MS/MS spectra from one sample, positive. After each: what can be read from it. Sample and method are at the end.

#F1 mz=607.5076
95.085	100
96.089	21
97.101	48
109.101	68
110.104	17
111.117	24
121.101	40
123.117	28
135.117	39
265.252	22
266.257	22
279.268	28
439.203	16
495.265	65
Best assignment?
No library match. No formula scored well. Low-mass fragments fit 135.117 C10H15+, 123.117 C9H15+, 121.101 C9H13+, 111.117 C8H15+, 109.101 C8H13+, 97.101 C7H13+, 95.085 C7H11+. It comes off at 3341 s.

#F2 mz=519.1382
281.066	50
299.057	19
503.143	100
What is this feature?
Reads as siloxane background ion. This scan alone may not settle the call. It comes off at 3364 s.

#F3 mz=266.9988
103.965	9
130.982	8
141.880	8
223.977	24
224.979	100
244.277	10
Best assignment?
Reads as inorganic or metal-containing ion. It comes off at 3362 s.

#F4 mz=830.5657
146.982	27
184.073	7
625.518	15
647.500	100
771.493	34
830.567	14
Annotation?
Likely formula C46H82NO8P ([M+Na]+, ion C46H82NNaO8P+). It comes off at 3319 s.
Peak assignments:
146.982 = C2H5NaO4P+
771.493 = C43H73NaO8P+ loss of C3H9N
830.567 = precursor

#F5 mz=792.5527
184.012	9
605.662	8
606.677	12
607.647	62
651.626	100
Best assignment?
Tentative composition C45H79NO8P+. This scan alone may not settle the call. Much of the strong signal is not assigned to this ion. It comes off at 3313 s.

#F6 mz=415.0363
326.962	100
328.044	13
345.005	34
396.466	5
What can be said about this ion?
Reads as inorganic or metal-containing ion. This scan alone may not settle the call. It comes off at 3358 s.

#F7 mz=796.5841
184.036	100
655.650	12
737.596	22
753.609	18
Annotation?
Tentative composition C45H83NO8P+. It comes off at 3349 s.
Peak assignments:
184.036 = C4H11NO5P+

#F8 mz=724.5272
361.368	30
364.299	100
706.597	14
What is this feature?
Ion formula C41H75NO7P+; adduct and structure open. Class: Glycerophospholipids. This scan alone may not settle the call. It comes off at 3369 s.
Peak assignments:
364.299 = C26H38N+

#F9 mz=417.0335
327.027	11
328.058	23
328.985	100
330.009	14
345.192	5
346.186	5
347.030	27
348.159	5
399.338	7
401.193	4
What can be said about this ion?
Reads as inorganic or metal-containing ion. This scan alone may not settle the call. It comes off at 3364 s.

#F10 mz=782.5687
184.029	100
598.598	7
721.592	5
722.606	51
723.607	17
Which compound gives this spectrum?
Tentative composition C44H81NO8P+. This scan alone may not settle the call. It comes off at 3327 s.

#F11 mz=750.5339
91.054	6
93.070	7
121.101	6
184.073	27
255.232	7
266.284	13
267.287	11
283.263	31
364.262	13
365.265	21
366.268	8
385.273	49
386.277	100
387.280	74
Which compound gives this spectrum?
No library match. No formula scored well. Low-mass fragments fit 121.101 C9H13+, 93.070 C7H9+, 91.054 C7H7+. It comes off at 3336 s.

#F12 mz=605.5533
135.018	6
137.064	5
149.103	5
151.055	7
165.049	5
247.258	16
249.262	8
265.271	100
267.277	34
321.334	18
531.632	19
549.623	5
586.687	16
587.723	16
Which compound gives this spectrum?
Ion formula C39H73O4+; adduct and structure open. This scan alone may not settle the call. It comes off at 3304 s.

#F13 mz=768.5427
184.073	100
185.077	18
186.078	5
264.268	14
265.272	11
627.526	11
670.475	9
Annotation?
Tentative composition C43H77NO8P+. What was isolated is the M+2 isotope of that ion. It comes off at 3295 s.

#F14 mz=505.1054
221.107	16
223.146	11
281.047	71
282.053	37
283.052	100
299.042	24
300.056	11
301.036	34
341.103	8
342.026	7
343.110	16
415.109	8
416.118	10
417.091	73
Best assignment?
Reads as siloxane background ion. This scan alone may not settle the call. It comes off at 3365 s.

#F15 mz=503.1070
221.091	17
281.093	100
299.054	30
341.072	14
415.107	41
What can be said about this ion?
Reads as siloxane background ion. This scan alone may not settle the call. It comes off at 3358 s.

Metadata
Species: Homo sapiens
Instrument: LTQ Orbitrap Velos
Treatment: icMERS-CoV infection
Material: primary lung fibroblasts
Time: 48 h
Method: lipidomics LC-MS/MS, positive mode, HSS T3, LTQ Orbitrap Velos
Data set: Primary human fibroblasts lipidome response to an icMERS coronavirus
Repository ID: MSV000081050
